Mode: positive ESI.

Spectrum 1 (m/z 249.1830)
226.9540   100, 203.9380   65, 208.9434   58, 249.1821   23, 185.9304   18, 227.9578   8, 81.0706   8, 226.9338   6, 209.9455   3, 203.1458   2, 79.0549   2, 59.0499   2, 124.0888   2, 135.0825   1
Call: Reads as inorganic or metal-containing ion. Retention time: 287 s.

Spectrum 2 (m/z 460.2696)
119.0855   100 (C9H11+), 135.0804   24 (C9H11O+), 120.0888   11, 107.0854   4 (C8H11+), 415.2112   4, 69.0337   3, 136.0837   3, 129.0546   3, 281.1375   2, 147.0651   2, 133.0646   2, 111.0439   1, 83.0491   1, 85.0283   1, 416.2151   1
Call: Ion C26H38NO6+, likely [M+NH4]+ of C26H34O6; structure open. A better scan would help confirm this. Retention time: 287 s.

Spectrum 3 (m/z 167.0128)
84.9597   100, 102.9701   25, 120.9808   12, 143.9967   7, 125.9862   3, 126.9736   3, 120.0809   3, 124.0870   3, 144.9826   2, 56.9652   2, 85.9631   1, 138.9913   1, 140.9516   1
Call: Reads as inorganic or metal-containing ion. Retention time: 288 s.

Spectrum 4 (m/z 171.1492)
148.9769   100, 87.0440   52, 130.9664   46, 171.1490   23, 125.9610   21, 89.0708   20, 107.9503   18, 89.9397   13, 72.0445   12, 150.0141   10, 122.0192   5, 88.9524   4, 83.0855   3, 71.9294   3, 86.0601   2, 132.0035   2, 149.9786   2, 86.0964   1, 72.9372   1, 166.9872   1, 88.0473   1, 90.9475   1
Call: Tentative composition C9H19N2O+. Much of the strong signal is not assigned to this ion. Retention time: 288 s.

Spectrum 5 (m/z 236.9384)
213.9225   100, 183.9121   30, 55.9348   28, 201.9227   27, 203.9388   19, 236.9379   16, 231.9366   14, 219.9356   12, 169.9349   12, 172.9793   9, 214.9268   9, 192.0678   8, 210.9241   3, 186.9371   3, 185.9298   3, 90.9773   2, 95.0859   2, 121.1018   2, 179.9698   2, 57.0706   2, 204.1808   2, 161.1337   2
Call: Reads as inorganic or metal-containing ion. Retention time: 290 s.

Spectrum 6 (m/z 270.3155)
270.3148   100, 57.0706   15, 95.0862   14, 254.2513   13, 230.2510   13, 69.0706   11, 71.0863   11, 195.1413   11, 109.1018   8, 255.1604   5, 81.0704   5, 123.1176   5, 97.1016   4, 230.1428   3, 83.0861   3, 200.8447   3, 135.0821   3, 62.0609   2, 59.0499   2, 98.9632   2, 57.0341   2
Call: The ion is C18H40N+. May be an in-source fragment. Retention time: 291 s.

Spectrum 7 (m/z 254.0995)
172.0967   100 (C8H14NO3+ (C2H3NaO2 lost)), 87.0440   56 (C4H7O2+), 213.9226   18, 254.1000   12 (C10H17NNaO5+ precursor), 195.1380   11, 101.0594   10 (C5H9O2+), 173.1002   10, 186.1123   10 (C9H16NO3+ (CHNaO2 lost)), 57.0702   10 (C4H9+), 95.0855   10 (C7H11+), 109.1023   10, 71.0862   7 (C5H11+), 69.0707   7 (C5H9+), 226.9572   6, 81.0704   6 (C6H9+), 237.1882   6, 83.0862   6 (C6H11+), 149.1341   6, 231.9364   5, 214.2548   5, 121.1021   3, 197.1188   3
Call: [M+Na]+ of C10H17NO5; best candidate, uncertain: 2-[acetyl(2-acetyloxyethyl)amino]ethyl acetate, CC(=O)OCCN(CCOC(C)=O)C(C)=O. Retention time: 293 s.
Structure candidates for C10H17NO5 [M+Na]+, most likely first: 2-[acetyl(2-acetyloxyethyl)amino]ethyl acetate, CC(=O)OCCN(CCOC(C)=O)C(C)=O, p=64%; something else, p=36%

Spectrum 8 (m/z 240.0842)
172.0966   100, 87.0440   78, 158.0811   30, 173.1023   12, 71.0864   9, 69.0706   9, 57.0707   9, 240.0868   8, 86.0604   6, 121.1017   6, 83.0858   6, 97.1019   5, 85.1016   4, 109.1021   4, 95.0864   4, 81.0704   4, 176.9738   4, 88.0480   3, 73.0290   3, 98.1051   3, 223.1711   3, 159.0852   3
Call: Tentative formulas, best first: C9H15NNaO5+ 0.09. Retention time: 294 s.

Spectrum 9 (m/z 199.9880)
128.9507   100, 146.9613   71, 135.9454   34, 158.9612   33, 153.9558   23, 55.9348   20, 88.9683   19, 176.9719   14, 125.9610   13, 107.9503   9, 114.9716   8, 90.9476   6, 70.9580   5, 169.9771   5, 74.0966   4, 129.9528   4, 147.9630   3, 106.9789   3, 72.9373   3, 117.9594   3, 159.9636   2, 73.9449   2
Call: Reads as inorganic or metal-containing ion. Retention time: 294 s.

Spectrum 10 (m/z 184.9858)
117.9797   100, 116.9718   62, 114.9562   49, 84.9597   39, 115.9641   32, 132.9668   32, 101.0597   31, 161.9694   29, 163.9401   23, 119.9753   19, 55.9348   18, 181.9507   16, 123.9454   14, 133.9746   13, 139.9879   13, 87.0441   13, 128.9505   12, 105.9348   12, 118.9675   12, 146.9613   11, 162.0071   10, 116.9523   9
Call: Reads as inorganic or metal-containing ion. Retention time: 295 s.

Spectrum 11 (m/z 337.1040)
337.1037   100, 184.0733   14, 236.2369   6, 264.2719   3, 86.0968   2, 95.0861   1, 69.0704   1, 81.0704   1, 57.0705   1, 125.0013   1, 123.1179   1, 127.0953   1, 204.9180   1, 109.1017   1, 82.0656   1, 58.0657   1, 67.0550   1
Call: No annotation. Retention time: 296 s.

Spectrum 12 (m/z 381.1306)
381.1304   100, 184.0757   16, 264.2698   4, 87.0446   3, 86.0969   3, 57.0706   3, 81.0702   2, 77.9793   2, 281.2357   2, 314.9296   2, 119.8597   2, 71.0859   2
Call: Tentative formulas, best first: C17H21N2O8+ 0.10. Retention time: 297 s.

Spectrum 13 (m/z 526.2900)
385.2724   100, 93.0697   48 (C7H9+), 184.0758   41 (C12H10NO+), 386.2756   41, 387.2916   32, 67.0550   32 (C5H7+), 91.0552   28 (C7H7+), 79.0549   26 (C6H7+), 81.0706   23 (C6H9+), 131.0868   20, 95.0863   20 (C7H11+), 105.0704   18 (C8H9+), 104.1076   17 (C5H14NO+), 119.0860   14 (C9H11+), 121.1021   10, 133.1024   9, 117.0708   9 (C9H9+), 109.1020   9 (C8H13+), 55.0549   6 (C4H7+), 86.0970   6 (C5H12N+), 91.0499   6, 145.1028   5
Call: The ion is C27H45NO7P+. Likely class: Glycerophospholipids. Retention time: 298 s.

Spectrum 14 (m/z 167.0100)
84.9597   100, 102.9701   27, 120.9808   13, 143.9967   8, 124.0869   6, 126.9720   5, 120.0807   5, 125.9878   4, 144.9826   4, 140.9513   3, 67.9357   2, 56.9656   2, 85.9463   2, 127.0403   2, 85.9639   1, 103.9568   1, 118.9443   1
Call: Reads as calcium adduct ion (CaC5H7N2O2+). Retention time: 299 s.

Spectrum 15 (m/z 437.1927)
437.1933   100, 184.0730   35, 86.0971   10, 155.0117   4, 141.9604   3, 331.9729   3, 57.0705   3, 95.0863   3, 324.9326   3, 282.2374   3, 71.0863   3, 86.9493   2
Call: Unassigned. Retention time: 300 s.

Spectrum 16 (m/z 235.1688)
235.1688   100 (C15H23O2+ precursor), 179.1065   24 (C11H15O2+ from *c1cc(C=O)cc(C(C)(C)C)c1O), 57.0702   18 (C4H9+ from *C(C)(C)C), 180.1101   4, 213.9232   3, 123.0442   2 (C7H7O2+), 172.9775   2, 58.0741   1, 183.9146   1, 201.9252   1, 95.0861   1, 192.0674   1, 55.9351   1, 219.1400   1
Call: [M+H]+ of C15H22O2, probably 3,5-Ditert-butyl-4-hydroxybenzaldehyde, CC(C)(C)c1cc(C=O)cc(C(C)(C)C)c1O. Retention time: 308 s.
Structure candidates for C15H22O2 [M+H]+, most likely first: 3,5-Ditert-butyl-4-hydroxybenzaldehyde, CC(C)(C)c1cc(C=O)cc(C(C)(C)C)c1O, p=86%; 3,5-Di-tert-butylsalicylaldehyde, CC(C)(C)c1cc(C=O)c(O)c(C(C)(C)C)c1, p=6%; something else, p=8%

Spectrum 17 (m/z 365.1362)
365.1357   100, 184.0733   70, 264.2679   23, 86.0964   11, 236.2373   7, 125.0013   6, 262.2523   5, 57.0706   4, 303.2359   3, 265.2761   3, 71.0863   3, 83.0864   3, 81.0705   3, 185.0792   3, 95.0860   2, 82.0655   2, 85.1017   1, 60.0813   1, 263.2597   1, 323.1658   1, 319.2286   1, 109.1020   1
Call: Unassigned. Retention time: 313 s.

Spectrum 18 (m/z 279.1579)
149.0233   100 (C8H5O3+), 150.0266   10, 57.0703   10 (C4H9+), 167.0337   1
Call: Tentatively Dibutyl phthalate, CCCCOC(=O)c1ccccc1C(=O)OCCCC or a related isomer (C16H22O4, [M+H]+). Likely class: Benzene and substituted derivatives. Retention time: 317 s.
Structure candidates for C16H22O4 [M+H]+, most likely first: Dibutyl phthalate, CCCCOC(=O)c1ccccc1C(=O)OCCCC, p=55%; Diisobutyl phthalate, CC(C)COC(=O)c1ccccc1C(=O)OCC(C)C, p=11%; something else, p=34%

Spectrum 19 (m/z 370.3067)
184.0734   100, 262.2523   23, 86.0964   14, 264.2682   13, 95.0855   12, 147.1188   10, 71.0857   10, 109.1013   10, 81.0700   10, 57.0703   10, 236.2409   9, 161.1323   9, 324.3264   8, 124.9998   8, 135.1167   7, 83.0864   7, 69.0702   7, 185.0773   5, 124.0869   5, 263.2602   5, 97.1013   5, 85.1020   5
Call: Unknown. Retention time: 320 s.

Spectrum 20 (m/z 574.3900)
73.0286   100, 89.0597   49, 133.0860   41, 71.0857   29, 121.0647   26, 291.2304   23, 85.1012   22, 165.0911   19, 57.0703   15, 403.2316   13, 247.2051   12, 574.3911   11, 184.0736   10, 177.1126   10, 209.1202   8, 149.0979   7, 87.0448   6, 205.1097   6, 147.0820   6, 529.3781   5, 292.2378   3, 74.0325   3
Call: Not annotated. Retention time: 329 s.

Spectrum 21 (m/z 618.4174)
73.0286   100 (C3H5O2+), 104.1069   71, 89.0596   47 (C4H9O2+), 184.0736   29 (C9H12O4+•), 71.0857   27 (C5H11+), 133.0861   26 (C6H13O3+), 291.2306   22 (C19H31O2+), 85.1011   19 (C6H13+), 121.0647   18 (C8H9O+), 264.2678   17 (C18H34N+), 247.2059   16 (C17H27O+), 165.0909   14 (C10H13O2+), 57.0704   14 (C4H9+), 86.0972   12, 177.1143   10, 147.0818   10, 87.0448   9 (C4H7O2+), 149.0975   8, 205.1096   4, 135.0821   3, 125.0009   3, 447.3537   3
Call: Tentative composition C32H60NO10+. Retention time: 330 s.

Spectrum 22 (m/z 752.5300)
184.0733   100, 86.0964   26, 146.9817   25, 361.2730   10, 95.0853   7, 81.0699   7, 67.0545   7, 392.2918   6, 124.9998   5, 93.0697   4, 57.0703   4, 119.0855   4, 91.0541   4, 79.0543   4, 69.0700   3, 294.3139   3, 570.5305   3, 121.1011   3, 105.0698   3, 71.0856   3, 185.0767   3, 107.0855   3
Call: No confident match or formula. Retention time: 332 s.

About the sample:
MS platform: Q Exactive
Study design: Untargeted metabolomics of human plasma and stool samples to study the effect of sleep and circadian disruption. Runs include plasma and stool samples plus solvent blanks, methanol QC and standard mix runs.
Method: C18 RP-UHPLC, positive mode, Q Exactive
Run type: blank
Study: ONR HumanStudy
Repository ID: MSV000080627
